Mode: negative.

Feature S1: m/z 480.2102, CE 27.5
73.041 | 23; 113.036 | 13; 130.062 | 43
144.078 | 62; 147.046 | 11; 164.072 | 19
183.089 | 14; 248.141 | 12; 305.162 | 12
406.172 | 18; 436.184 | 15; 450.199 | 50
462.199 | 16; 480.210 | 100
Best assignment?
Best ion formula, uncertain: C21H30N5O8-. (p = 0.83).
Peak formulas, by exact mass: 73.041 C2H5N2O-; 113.036 C4H5N2O2-; 130.062 C4H8N3O2-; 144.078 C5H10N3O2-; 147.046 C9H7O2-; 164.072 C9H10NO2-; 183.089 C7H11N4O2-; 248.141 C13H18N3O2-; 305.162 C15H21N4O3-; 436.184 C19H26N5O7- (loss of C2H4O); 450.199 C20H28N5O7- (loss of CH2O); 480.210 C21H30N5O8- precursor

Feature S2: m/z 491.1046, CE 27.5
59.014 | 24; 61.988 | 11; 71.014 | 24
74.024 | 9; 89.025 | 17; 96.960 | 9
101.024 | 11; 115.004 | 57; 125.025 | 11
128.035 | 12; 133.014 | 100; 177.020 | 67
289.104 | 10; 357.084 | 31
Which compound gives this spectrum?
By mass alone: 128.035 C5H6NO3-, 125.025 C6H5O3-, 115.004 C4H3O4-, 101.024 C4H5O3-, 89.025 C3H5O3-, 71.014 C3H3O2-, 59.014 C2H3O2-. Often a marker: 89.025 (lactate); isomers are possible.

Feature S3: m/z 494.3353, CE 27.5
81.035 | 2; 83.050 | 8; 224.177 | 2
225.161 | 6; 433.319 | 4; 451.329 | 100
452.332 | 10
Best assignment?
Precursor loses HNCO to 451.329. By mass alone: 83.050 C5H7O-.

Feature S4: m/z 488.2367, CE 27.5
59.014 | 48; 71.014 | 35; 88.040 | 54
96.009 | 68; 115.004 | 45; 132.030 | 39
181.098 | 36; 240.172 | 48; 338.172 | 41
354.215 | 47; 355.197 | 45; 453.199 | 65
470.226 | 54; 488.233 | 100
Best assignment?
Precursor loses H2O to 470.226, H2O + NH3 to 453.199. By mass alone: 115.004 C4H3O4-, 96.009 C4H2NO2-, 88.040 C3H6NO2-, 71.014 C3H3O2-, 59.014 C2H3O2-.

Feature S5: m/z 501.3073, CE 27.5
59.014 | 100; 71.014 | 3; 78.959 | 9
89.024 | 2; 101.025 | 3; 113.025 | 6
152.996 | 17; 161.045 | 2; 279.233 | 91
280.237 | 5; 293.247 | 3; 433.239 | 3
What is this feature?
Likely formula C24H42O7 ([M+CH3COO]-, ion C26H45O9-). (p = 0.74).
Peak formulas, by exact mass: 59.014 C2H3O2-; 113.025 C5H5O3-; 279.233 C18H31O2-

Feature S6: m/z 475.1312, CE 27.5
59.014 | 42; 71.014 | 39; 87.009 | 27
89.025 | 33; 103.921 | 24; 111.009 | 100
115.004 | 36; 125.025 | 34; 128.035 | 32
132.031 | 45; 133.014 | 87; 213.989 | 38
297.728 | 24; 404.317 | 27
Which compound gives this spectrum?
Best ion formula, uncertain: C16H27O16-. (p = 0.77).
Peak formulas, by exact mass: 59.014 C2H3O2-; 71.014 C3H3O2-; 87.009 C3H3O3-; 89.025 C3H5O3-; 111.009 C5H3O3-; 115.004 C4H3O4-; 125.025 C6H5O3-; 133.014 C4H5O5-

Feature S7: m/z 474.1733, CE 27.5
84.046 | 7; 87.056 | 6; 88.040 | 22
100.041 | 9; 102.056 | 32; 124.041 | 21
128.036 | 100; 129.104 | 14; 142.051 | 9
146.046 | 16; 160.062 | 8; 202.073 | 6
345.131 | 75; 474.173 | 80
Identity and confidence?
Best ion formula, uncertain: C19H28N3O11-. (p = 0.79).
Peak formulas, by exact mass: 84.046 C4H6NO-; 87.056 C3H7N2O-; 88.040 C3H6NO2-; 100.041 C4H6NO2-; 102.056 C4H8NO2-; 124.041 C6H6NO2-; 128.036 C5H6NO3-; 129.104 C6H13N2O-; 142.051 C6H8NO3-; 146.046 C5H8NO4-; 160.062 C6H10NO4-; 202.073 C8H12NO5-; 345.131 C14H21N2O8-; 474.173 C19H28N3O11- precursor

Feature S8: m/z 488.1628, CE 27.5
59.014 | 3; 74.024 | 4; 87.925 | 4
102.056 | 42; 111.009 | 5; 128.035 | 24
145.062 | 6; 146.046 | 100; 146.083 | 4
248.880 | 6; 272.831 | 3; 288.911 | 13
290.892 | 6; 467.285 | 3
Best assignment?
By mass alone: 146.046 C5H8NO4-, 145.062 C5H9N2O3-, 128.035 C5H6NO3-, 111.009 C5H3O3-, 102.056 C4H8NO2-.

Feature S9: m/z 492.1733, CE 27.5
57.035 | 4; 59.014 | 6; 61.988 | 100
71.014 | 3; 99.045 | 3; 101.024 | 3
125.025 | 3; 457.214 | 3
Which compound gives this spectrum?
Ranked ion formulas (unconfirmed): C20H30NO13-, score 0.71. If C20H30NO13-: peaks explained: 59.014 C2H3O2-, 57.035 C3H5O-.

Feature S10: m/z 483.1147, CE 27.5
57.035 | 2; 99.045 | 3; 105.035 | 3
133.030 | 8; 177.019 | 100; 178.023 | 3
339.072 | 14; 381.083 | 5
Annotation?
[M-H]- of C21H24O13; a weak lead is CC(O)(CC(=O)O)CC(=O)OCC1OC(Oc2cc3ccc(=O)oc3cc2O)C(O)C(O)C1O or something close to it. (p = 0.52).
Peak formulas, by exact mass: 133.030 C8H5O2-; 177.019 C9H5O4-; 339.072 C15H15O9-; 381.083 C17H17O10-
Candidates for C21H24O13 [M-H]-, with the chance of each: 35% CC(O)(CC(=O)O)CC(=O)OCC1OC(Oc2cc3ccc(=O)oc3cc2O)C(O)C(O)C1O; 65% none of these

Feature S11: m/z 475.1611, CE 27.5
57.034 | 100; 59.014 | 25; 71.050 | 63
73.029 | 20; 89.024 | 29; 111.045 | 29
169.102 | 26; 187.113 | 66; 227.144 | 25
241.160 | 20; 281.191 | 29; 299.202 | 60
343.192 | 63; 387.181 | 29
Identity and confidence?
Best ion formula, uncertain: C24H27O10-. (p = 0.59).
Peak formulas, by exact mass: 57.034 C3H5O-; 59.014 C2H3O2-; 71.050 C4H7O-; 73.029 C3H5O2-; 89.024 C3H5O3-; 111.045 C6H7O2-; 169.102 C13H13-; 187.113 C13H15O-; 227.144 C16H19O-; 241.160 C17H21O-; 343.192 C21H27O4-

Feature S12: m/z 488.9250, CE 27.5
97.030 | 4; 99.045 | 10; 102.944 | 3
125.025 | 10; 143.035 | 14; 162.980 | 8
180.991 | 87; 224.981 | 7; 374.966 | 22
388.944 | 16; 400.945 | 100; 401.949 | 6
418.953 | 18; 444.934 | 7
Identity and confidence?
By mass alone: 143.035 C6H7O4-, 125.025 C6H5O3-, 99.045 C5H7O2-.

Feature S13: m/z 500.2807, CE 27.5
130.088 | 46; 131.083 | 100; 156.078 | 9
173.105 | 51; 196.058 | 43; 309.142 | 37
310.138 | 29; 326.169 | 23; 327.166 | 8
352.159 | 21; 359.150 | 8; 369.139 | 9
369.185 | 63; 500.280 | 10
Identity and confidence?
By mass alone: 173.105 C6H13N4O2-, 156.078 C6H10N3O2-, 131.083 C5H11N2O2-, 130.088 C6H12NO2-.

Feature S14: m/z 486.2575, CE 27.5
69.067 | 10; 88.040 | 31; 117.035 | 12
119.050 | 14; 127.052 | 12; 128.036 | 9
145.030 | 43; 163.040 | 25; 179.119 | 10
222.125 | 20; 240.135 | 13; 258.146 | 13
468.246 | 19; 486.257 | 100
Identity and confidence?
Best ion formula, uncertain: C21H36N5O8-. (p = 0.57).
Peak formulas, by exact mass: 88.040 C3H6NO2-; 117.035 C8H5O-; 119.050 C8H7O-; 127.052 C5H7N2O2-; 128.036 C5H6NO3-; 145.030 C9H5O2-; 163.040 C9H7O3-; 179.119 C10H15N2O-; 222.125 C11H16N3O2-; 240.135 C11H18N3O3-; 258.146 C11H20N3O4-; 468.246 C21H34N5O7- (loss of H2O); 486.257 C21H36N5O8- precursor
Candidates for C21H37N5O8 [M-H]-, with the chance of each: 10% Asp-Leu-Leu-Gln, CC(C)CC(NC(=O)C(N)CC(=O)O)C(=O)NC(CC(C)C)C(=O)NC(CCC(N)=O)C(=O)O; 90% none of these

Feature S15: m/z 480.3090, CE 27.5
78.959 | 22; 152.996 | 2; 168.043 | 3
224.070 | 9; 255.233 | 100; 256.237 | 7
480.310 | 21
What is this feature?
Likely formula C23H48NO7P ([M-H]-, ion C23H47NO7P-). (p = 0.99).
Peak formulas, by exact mass: 78.959 O3P-; 224.070 C7H15NO5P-; 255.233 C16H31O2-; 480.310 C23H47NO7P- precursor
Candidates for C23H48NO7P [M-H]-, with the chance of each: 30% CCCCCCCCCCCCCCCC(=O)OCC(O)COP(=O)(O)OCCN(C)C; 70% none of these

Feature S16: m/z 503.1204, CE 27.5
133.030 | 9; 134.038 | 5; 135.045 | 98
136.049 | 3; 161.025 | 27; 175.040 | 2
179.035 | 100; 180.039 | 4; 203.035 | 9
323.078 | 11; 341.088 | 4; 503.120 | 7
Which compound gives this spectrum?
[M-H]- of C24H24O12; a weak lead is O=C(C=Cc1ccc(O)c(O)c1)OC1OC(CO)C(O)C(O)C1OC(=O)C=Cc1ccc(O)c(O)c1 or something close to it. Likely class: Cinnamic acids and derivatives. (p = 0.53).
Peak formulas, by exact mass: 133.030 C8H5O2-; 135.045 C8H7O2-; 161.025 C9H5O3-; 179.035 C9H7O4-; 203.035 C11H7O4-; 323.078 C15H15O8-; 341.088 C15H17O9-; 503.120 C24H23O12- precursor
Candidates for C24H24O12 [M-H]-, with the chance of each: 6% O=C(C=Cc1ccc(O)c(O)c1)OC1OC(CO)C(O)C(O)C1OC(=O)C=Cc1ccc(O)c(O)c1; 4% O=C(C=Cc1ccc(O)c(O)c1)OC1OC(CO)C(O)C(OC(=O)C=Cc2ccc(O)c(O)c2)C1O; 90% none of these

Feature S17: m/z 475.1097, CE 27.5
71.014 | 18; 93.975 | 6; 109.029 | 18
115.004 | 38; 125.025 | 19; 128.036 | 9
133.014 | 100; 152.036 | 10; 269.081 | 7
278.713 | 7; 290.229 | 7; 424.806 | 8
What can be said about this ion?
Best ion formula, uncertain: C19H23O14-. (p = 0.66).
Peak formulas, by exact mass: 71.014 C3H3O2-; 109.029 C6H5O2-; 115.004 C4H3O4-; 125.025 C6H5O3-; 133.014 C4H5O5-

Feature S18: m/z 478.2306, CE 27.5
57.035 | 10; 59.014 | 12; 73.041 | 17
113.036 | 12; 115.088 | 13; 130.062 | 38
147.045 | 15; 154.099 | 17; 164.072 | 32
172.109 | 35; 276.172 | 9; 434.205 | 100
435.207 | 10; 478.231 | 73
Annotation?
Likely formula C22H33N5O7 ([M-H]-, ion C22H32N5O7-). (p = 0.77).
Peak formulas, by exact mass: 57.035 C3H5O-; 59.014 C2H3O2-; 73.041 C2H5N2O-; 113.036 C4H5N2O2-; 115.088 C5H11N2O-; 130.062 C4H8N3O2-; 147.045 C9H7O2-; 154.099 C7H12N3O-; 164.072 C9H10NO2-; 172.109 C7H14N3O2-; 276.172 C15H22N3O2-; 434.205 C20H28N5O6- (loss of C2H4O); 478.231 C22H32N5O7- precursor
Candidates for C22H33N5O7 [M-H]-, with the chance of each: 7% CC(NC(=O)C(C)NC(=O)C(NC(=O)C(C)NC(=O)C(N)Cc1ccccc1)C(C)O)C(=O)O; 4% CC(C)C(NC(=O)CNC(=O)CN)C(=O)NC(C(=O)NC(Cc1ccccc1)C(=O)O)C(C)O (in silico); 3% CC(C)C(NC(=O)C(NC(=O)C(N)CC(N)=O)C(C)O)C(=O)NC(Cc1ccccc1)C(=O)O (in silico); 86% none of these

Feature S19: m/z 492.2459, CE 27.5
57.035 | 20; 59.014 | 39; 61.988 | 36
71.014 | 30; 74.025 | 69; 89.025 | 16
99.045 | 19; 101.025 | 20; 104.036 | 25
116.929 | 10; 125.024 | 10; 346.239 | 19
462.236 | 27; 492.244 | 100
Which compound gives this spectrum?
Precursor loses CH2O to 462.236. Ranked ion formulas (unconfirmed): C22H38NO11-, score 0.85; C23H42NO6S2-, score 0.13. If C22H38NO11-: peaks explained: 462.236 C21H36NO10-, 346.239 C21H32NO3-, 125.024 C6H5O3-, 104.036 C3H6NO3-, 101.025 C4H5O3-, 99.045 C5H7O2-, 89.025 C3H5O3-, 74.025 C2H4NO2-, 71.014 C3H3O2-, 59.014 C2H3O2-, 57.035 C3H5O-.

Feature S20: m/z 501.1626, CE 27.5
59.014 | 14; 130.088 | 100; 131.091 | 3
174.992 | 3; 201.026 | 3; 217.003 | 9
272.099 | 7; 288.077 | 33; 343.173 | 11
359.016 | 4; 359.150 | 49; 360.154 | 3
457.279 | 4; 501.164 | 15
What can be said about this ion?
By mass alone: 130.088 C6H12NO2-, 59.014 C2H3O2-.

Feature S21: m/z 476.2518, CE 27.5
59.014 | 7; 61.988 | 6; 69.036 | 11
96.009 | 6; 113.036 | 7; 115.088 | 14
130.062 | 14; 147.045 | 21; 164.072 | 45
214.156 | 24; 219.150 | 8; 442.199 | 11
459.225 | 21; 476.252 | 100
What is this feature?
Best ion formula, uncertain: C23H34N5O6-. (p = 0.90).
Peak formulas, by exact mass: 59.014 C2H3O2-; 96.009 C4H2NO2-; 113.036 C4H5N2O2-; 115.088 C5H11N2O-; 130.062 C4H8N3O2-; 147.045 C9H7O2-; 164.072 C9H10NO2-; 214.156 C10H20N3O2-; 219.150 C13H19N2O-; 459.225 C23H31N4O6- (loss of NH3); 476.252 C23H34N5O6- precursor

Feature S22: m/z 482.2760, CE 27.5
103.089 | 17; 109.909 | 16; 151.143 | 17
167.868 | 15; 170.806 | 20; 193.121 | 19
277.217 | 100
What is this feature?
Best ion formula, uncertain: C25H40NO8-. Much of the strong signal is not assigned to this ion.

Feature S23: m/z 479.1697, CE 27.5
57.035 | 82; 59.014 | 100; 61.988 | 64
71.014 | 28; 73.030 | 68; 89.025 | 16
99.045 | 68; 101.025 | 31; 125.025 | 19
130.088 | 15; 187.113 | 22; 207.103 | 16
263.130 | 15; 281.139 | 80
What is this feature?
Reads as magnesium adduct ion (MgC18H33NO10S-). (p = 0.52).

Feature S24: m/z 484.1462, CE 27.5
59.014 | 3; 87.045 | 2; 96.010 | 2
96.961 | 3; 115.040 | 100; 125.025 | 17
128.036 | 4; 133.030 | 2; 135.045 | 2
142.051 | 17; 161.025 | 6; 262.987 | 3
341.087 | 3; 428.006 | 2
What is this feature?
By mass alone: 142.051 C6H8NO3-, 125.025 C6H5O3-, 115.040 C5H7O3-.

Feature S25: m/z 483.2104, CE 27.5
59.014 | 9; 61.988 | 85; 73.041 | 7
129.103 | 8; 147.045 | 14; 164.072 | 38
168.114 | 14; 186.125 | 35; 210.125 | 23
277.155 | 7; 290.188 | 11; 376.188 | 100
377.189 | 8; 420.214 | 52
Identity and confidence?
By mass alone: 168.114 C8H14N3O-, 129.103 C6H13N2O-, 73.041 C2H5N2O-, 59.014 C2H3O2-.

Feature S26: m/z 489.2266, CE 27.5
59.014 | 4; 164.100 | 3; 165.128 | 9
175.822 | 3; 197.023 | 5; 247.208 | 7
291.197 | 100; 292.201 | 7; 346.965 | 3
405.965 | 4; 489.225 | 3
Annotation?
Likely formula C24H38O8 ([M+Cl]-, ion C24H38ClO8-). (p = 0.83).
Peak formulas, by exact mass: 165.128 C11H17O-; 197.023 C6H10ClO5-; 247.208 C17H27O-; 291.197 C18H27O3-; 489.225 C24H38ClO8- precursor

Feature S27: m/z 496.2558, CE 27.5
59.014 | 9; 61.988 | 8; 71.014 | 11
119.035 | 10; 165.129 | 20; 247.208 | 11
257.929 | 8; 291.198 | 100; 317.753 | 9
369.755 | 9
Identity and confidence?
Ranked ion formulas (unconfirmed): C25H38NO9-, score 0.81. Top candidate: [M-H]- of C25H39NO9. If C25H38NO9-: fragment formulas: 291.198 C18H27O3-, 247.208 C17H27O-, 165.129 C11H17O-, 119.035 C4H7O4-, 71.014 C3H3O2-, 59.014 C2H3O2-.

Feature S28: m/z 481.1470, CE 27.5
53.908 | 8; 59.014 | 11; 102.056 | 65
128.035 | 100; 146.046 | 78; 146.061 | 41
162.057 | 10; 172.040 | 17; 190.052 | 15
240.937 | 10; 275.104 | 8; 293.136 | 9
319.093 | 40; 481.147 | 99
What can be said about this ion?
By mass alone: 146.046 C5H8NO4-, 128.035 C5H6NO3-, 102.056 C4H8NO2-, 59.014 C2H3O2-. Ranked ion formulas (unconfirmed): C21H25N2O11-, score 0.47; C22H29N2O6S2-, score 0.27.

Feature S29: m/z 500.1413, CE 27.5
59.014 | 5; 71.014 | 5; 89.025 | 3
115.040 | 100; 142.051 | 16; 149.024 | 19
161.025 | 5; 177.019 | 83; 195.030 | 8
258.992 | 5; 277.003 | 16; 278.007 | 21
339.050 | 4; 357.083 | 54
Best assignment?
By mass alone: 142.051 C6H8NO3-, 115.040 C5H7O3-.
